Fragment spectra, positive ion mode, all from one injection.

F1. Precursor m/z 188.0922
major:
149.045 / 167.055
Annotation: Likely siloxane background ion. (p = 0.95). Observed at 565 s.

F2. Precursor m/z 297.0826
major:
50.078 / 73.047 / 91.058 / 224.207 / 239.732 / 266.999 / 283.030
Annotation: Probably not a sample metabolite as such: iron adduct ion, FeC10H25O4S+. (p = 0.68). Observed at 591 s.

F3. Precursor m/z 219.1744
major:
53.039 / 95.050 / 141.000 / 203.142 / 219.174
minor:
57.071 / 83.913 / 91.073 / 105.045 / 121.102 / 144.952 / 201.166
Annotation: The ion is C15H23O+. This scan alone may not settle the call. Observed at 595 s.

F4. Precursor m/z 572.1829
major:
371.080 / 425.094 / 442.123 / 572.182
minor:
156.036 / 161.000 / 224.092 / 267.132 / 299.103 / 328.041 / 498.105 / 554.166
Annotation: Ranked ion formulas (unconfirmed): C29H29F3N3O4S+ (84% of fragment height). The first would be C29H28F3N3O4S as [M+H]+. Observed at 553 s.

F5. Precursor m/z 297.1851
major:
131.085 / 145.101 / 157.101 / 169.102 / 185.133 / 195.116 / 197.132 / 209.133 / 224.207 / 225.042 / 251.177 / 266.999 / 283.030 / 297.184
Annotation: Tentative composition C20H25O2+. Observed at 569 s.

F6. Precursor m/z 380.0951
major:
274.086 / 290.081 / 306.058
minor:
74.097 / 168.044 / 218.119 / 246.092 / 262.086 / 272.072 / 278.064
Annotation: Low-mass fragments fit 74.097 C4H12N+. Ranked ion formulas (unconfirmed): C21H18NO4S+ (89% of fragment height). Observed at 606 s.

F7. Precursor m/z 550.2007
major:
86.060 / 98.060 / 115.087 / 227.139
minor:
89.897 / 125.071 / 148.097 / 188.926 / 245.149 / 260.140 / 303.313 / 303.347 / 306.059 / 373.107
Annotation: Low-mass fragments fit 148.097 C6H14NO3+, 125.071 C6H9N2O+, 115.087 C5H11N2O+, 98.060 C5H8NO+, 86.060 C4H8NO+. Observed at 556 s.

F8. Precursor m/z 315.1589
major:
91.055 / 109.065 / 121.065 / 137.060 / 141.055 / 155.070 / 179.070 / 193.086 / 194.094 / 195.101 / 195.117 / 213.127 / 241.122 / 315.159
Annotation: C19H23O4+; most likely C19H22O4 as [M+H]+. No structure assigned. (p = 0.76). Observed at 557 s.

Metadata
Organism or sample type: Nodularia sphaerocarpa PCC 7804
Mass spectrometer: Q Exactive HF
Extract: solid phase extraction
Setting: shaking flask culture
Material: culture supernatant
Data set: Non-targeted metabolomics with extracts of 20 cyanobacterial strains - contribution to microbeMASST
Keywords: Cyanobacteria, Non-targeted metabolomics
